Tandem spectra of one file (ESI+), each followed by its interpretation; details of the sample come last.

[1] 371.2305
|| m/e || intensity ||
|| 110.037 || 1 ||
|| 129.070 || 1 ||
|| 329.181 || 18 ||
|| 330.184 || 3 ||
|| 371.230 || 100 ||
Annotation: By mass alone: 129.070 C10H9+. Candidate ion formulas, none certain: C17H31N4O5+ (score 0.08, explains 71%). tR 4.2 min.

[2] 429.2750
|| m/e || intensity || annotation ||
|| 84.041 || 1 ||  ||
|| 110.036 || 1 ||  ||
|| 120.047 || 1 ||  ||
|| 373.245 || 1 ||  ||
|| 387.226 || 11 || C22H31N2O4+ ||
|| 388.231 || 3 ||  ||
|| 429.275 || 100 || precursor ||
Annotation: Tentative composition C25H37N2O4+. tR 4.4 min.

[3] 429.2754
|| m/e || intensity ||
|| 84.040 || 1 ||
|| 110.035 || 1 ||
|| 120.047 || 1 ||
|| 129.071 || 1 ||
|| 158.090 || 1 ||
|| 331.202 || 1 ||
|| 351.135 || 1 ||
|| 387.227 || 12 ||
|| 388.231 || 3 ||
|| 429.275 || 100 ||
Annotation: Losses from the precursor: C3H6 to 387.227. Candidate ion formulas, none certain: C25H37N2O4+ (score 0.20, explains 47%). tR 4.5 min.

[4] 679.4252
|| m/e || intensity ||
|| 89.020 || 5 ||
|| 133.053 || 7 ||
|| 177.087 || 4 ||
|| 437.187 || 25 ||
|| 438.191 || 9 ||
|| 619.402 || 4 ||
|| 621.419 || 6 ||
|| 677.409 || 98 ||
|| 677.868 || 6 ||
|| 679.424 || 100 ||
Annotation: Tentative composition C32H64NaO13+. tR 4.5 min.

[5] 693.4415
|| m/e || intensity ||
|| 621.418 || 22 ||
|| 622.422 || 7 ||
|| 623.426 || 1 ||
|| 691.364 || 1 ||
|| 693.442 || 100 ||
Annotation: Likely CCCCCCCCCCOCCOCCOCCOCCOCCOCCOCCOCCOCCOCCOCCC(=O)O or a close isomer (C33H66O13, [M+Na]+). tR 4.6 min.

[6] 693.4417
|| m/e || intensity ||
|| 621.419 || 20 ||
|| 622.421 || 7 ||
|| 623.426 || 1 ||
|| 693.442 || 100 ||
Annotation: Likely CCCCCCCCCCOCCOCCOCCOCCOCCOCCOCCOCCOCCOCCOCCC(=O)O or a close isomer (C33H66O13, [M+Na]+). tR 4.6 min.

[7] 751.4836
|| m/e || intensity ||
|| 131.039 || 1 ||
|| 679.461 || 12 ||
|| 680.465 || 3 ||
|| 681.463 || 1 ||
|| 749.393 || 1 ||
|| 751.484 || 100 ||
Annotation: Candidate ion formulas, none certain: C42H73O7P2+ (score 0.12, explains 89%). tR 4.7 min.

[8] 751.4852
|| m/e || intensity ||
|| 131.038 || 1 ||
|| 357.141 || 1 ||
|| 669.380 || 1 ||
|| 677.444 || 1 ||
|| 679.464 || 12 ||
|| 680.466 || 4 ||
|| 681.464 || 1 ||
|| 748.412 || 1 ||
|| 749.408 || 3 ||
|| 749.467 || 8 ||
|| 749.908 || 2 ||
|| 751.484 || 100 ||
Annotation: Candidate ion formulas, none certain: C42H73O7P2+ (score 0.23, explains 71%). tR 4.8 min.

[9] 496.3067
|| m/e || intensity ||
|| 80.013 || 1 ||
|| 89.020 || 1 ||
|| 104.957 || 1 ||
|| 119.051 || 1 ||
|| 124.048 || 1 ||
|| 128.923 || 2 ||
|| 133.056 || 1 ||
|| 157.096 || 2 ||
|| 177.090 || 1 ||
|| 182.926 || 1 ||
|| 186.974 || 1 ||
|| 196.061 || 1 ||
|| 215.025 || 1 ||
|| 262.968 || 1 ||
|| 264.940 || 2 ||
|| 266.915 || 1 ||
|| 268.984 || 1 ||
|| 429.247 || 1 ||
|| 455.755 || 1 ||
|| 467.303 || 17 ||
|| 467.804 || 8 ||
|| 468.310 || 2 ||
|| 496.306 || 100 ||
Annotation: Losses from the precursor: CO to 468.310. By mass alone: 80.013 C4H2NO+. tR 5.3 min.

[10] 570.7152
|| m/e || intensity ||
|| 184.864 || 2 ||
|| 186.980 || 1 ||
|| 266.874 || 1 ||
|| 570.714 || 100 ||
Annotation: Likely inorganic or metal-containing ion. This scan alone may not settle the call. tR 7.2 min.

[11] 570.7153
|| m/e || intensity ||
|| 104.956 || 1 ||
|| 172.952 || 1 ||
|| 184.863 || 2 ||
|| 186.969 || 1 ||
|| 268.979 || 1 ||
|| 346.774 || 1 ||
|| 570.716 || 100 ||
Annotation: Likely inorganic or metal-containing ion. tR 7.2 min.

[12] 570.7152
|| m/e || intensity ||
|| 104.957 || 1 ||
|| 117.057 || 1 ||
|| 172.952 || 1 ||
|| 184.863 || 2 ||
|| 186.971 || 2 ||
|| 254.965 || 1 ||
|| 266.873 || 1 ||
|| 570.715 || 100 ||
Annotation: Likely inorganic or metal-containing ion. tR 7.2 min.

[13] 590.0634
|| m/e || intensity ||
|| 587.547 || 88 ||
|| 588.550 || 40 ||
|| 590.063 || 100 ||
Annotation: Likely inorganic or metal-containing ion. tR 7.3 min.

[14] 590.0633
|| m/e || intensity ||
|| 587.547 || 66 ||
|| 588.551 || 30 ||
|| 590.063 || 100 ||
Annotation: Likely inorganic or metal-containing ion. tR 7.3 min.

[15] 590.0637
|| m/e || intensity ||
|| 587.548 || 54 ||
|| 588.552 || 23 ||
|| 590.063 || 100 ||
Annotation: Likely inorganic or metal-containing ion. tR 7.4 min.

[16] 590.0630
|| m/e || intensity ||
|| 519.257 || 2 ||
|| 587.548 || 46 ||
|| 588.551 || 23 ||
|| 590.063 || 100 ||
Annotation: Likely inorganic or metal-containing ion. tR 7.4 min.

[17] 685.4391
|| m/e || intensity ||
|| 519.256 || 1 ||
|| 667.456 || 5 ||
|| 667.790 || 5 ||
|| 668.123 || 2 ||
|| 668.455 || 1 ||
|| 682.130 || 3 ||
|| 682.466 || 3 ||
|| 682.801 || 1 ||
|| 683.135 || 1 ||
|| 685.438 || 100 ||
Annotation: Tentative composition C42H63NaO4P+. Another ion of the same compound would help confirm this. tR 8.2 min.

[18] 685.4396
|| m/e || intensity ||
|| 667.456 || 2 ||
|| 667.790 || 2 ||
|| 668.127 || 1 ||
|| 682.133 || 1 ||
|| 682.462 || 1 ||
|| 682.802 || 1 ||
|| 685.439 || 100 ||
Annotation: Tentative composition C42H63NaO4P+. Another ion of the same compound would help confirm this. tR 8.2 min.

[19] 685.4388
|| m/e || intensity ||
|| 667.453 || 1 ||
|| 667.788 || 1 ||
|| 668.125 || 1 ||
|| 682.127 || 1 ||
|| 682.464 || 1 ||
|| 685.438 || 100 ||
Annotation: The ion is C42H63NaO4P+. Another ion of the same compound would help confirm this. tR 8.2 min.

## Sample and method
Species: Paenibacillus
Instrument: impact HD
Study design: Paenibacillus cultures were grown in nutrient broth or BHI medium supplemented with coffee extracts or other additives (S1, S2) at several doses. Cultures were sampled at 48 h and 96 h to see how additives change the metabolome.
Time: 96 h
Material: bacterial culture extract
Medium: Nutrient Broth
Title: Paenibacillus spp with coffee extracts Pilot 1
Tags: Paenibacillus, Coffee
